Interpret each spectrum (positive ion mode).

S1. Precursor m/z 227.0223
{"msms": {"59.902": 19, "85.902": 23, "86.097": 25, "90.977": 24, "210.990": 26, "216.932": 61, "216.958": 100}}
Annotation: Likely inorganic or metal-containing ion. Elutes at 4.0 min.

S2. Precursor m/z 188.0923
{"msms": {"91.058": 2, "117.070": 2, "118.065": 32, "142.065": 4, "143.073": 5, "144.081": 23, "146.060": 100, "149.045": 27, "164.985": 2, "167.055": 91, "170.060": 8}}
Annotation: Likely siloxane background ion. Elutes at 4.1 min.

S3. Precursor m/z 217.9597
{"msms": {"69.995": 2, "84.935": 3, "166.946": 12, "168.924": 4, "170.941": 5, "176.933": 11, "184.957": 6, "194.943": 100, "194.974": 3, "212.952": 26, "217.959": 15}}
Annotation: Likely inorganic or metal-containing ion. Elutes at 4.2 min.

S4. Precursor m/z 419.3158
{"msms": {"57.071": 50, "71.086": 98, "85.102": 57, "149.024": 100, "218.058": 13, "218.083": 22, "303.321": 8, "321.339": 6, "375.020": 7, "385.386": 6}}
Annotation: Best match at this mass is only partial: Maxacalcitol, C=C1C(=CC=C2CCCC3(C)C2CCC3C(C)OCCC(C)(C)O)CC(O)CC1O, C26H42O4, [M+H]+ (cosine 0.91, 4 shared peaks). Ranked ion formulas (unconfirmed): C26H43O4+ (score 0.87, explains 72%). The first would be C26H42O4 as [M+H]+. If C26H43O4+: assigned ions: 149.024 C8H5O3+, 85.102 C6H13+, 71.086 C5H11+, 57.071 C4H9+. Elutes at 4.3 min.

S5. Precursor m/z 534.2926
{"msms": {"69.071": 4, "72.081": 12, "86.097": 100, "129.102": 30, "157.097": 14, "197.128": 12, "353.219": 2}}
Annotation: Ranked ion formulas (unconfirmed): C26H40N5O7+ (score 0.13, explains 94%). Fragments with one fitting formula: 157.097 C7H13N2O2+, 129.102 C6H13N2O+, 86.097 C5H12N+, 72.081 C4H10N+. Often a marker: 86.097 (leucine or isoleucine immonium); isomers are possible. Elutes at 4.5 min.

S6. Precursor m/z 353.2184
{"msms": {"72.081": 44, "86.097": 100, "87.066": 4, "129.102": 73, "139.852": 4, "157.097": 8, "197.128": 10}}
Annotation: Best ion formula, uncertain: C17H29N4O4+. Elutes at 4.5 min.
Peaks: 197.128 C10H17N2O2+; 157.097 C7H13N2O2+; 129.102 C6H13N2O+; 86.097 C5H12N+; 72.081 C4H10N+

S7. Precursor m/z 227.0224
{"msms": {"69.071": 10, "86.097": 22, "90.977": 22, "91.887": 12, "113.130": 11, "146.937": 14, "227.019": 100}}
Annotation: Likely inorganic or metal-containing ion. This scan alone may not settle the call. Elutes at 4.7 min.

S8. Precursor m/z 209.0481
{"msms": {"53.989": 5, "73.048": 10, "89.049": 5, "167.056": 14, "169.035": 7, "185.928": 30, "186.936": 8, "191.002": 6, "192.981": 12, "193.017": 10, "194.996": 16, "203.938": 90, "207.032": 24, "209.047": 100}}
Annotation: Likely inorganic or metal-containing ion. This scan alone may not settle the call. Elutes at 4.8 min.

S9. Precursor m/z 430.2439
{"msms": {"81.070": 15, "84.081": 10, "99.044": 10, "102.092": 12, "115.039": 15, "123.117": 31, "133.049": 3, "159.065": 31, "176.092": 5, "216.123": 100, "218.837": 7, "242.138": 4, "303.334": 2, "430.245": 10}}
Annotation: Likely COC(=O)CCC(=O)OCCN1C(C)(C)CC(OC(=O)CCC(=O)OC)CC1(C)C (C21H35NO8, [M+H]+). Elutes at 4.9 min.
Structure candidates for C21H35NO8 [M+H]+, most likely first: 0.77 COC(=O)CCC(=O)OCCN1C(C)(C)CC(OC(=O)CCC(=O)OC)CC1(C)C; 0.23 something else
Peaks: 430.245 precursor; 216.123 C10H18NO4+; 176.092 C7H14NO4+; 159.065 C7H11O4+ (*CCOC(=O)CCC(=O)OC); 123.117 C9H15+; 115.039 C5H7O3+ (*C(=O)CCC(=O)OC); 102.092 C5H12NO+; 99.044 C5H7O2+; 84.081 C5H10N+ tetrahydropyridinium (piperidine type); 81.070 C6H9+

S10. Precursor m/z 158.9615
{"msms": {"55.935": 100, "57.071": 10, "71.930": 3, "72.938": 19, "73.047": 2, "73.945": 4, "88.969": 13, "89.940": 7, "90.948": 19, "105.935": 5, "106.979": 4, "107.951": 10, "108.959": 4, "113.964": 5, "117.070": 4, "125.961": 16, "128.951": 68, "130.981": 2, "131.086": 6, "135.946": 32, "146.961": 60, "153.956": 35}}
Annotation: Likely inorganic or metal-containing ion. Elutes at 4.9 min.

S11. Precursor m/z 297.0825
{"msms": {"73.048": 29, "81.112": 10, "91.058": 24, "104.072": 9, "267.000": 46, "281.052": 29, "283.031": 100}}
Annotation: Likely iron adduct ion: FeC10H25O4S+. Elutes at 4.9 min.

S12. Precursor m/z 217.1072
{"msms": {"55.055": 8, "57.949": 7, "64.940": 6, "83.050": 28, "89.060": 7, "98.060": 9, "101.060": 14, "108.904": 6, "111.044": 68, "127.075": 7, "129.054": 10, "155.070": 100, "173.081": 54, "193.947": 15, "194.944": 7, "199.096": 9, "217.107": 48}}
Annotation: [M+H]+ of C10H16O5; best candidate, uncertain: Lactone G (AA-DEG), O=C1CCCCC(=O)OCCOCCO1. Elutes at 5.2 min.
Structure candidates for C10H16O5 [M+H]+, most likely first: 0.61 Lactone G (AA-DEG), O=C1CCCCC(=O)OCCOCCO1; 0.39 something else
Peaks: 217.107 precursor; 199.096 C10H15O4+ (loss of H2O); 173.081 C8H13O4+ (loss of C2H4O); 155.070 C8H11O3+ (loss of C2H6O2); 129.054 C6H9O3+ (loss of C4H8O2); 127.075 C7H11O2+ (loss of C3H6O3); 111.044 C6H7O2+; 101.060 C5H9O2+; 89.060 C4H9O2+; 83.050 C5H7O+; 55.055 C4H7+

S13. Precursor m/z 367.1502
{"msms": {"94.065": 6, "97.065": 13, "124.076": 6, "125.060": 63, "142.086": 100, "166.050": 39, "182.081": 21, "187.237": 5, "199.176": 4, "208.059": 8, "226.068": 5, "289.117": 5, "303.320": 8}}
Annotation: Ranked ion formulas (unconfirmed): C17H23N2O7+ (score 0.81, explains 76%). The first would be C17H22N2O7 as [M+H]+. If C17H23N2O7+: main product ions: 182.081 C9H12NO3+, 166.050 C8H8NO3+, 142.086 C7H12NO2+, 125.060 C7H9O2+, 124.076 C7H10NO+, 97.065 C6H9O+, 94.065 C6H8N+. Elutes at 5.2 min.

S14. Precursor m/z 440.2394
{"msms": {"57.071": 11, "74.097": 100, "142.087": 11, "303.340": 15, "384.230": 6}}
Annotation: Fragments with one fitting formula: 142.087 C7H12NO2+, 74.097 C4H12N+. Elutes at 5.2 min.

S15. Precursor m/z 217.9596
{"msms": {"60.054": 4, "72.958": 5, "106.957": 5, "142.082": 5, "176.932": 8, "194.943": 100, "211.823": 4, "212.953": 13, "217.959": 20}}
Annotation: Likely inorganic or metal-containing ion. Elutes at 5.3 min.

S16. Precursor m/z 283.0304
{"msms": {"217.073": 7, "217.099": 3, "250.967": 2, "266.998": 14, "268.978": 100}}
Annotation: Likely inorganic or metal-containing ion. Elutes at 5.4 min.

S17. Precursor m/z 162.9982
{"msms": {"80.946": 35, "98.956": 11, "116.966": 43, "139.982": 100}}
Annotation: Likely inorganic or metal-containing ion. Elutes at 5.4 min.

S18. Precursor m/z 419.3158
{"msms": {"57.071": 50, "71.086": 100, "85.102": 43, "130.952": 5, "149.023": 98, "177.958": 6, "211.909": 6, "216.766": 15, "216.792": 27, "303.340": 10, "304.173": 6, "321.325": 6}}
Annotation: Fragments with one fitting formula: 149.023 C8H5O3+, 85.102 C6H13+, 71.086 C5H11+. Often a marker: 149.023 (phthalate); isomers are possible. Elutes at 5.4 min.

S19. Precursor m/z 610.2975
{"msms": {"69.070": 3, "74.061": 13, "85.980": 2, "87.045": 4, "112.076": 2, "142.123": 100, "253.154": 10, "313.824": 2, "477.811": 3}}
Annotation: Fragments with one fitting formula: 142.123 C8H16NO+, 74.061 C3H8NO+. Elutes at 5.4 min.

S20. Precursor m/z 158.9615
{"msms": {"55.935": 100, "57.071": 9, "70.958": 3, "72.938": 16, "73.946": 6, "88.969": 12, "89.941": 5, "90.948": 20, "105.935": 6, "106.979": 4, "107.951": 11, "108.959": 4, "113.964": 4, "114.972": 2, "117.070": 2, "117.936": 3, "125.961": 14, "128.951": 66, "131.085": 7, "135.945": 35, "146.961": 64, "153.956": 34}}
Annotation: Likely inorganic or metal-containing ion. Elutes at 5.6 min.

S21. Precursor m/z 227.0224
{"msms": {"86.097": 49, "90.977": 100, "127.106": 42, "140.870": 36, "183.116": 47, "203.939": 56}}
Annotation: Likely inorganic or metal-containing ion. This scan alone may not settle the call. Elutes at 5.8 min.

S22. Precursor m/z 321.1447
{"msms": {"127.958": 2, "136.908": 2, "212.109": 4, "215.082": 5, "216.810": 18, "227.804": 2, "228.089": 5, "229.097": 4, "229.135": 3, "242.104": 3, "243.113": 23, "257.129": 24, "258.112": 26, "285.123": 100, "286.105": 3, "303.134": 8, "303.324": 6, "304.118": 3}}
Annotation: Ion C16H21N2O5+, likely [M+H]+ of C16H20N2O5; structure open. Elutes at 6.0 min.

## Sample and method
Organism or sample type: Trichormus variabilis ATCC 29413
Mass spectrometer: Q Exactive HF
Run details: method: C18 reverse phase, positive ESI, Q Exactive HF
Study: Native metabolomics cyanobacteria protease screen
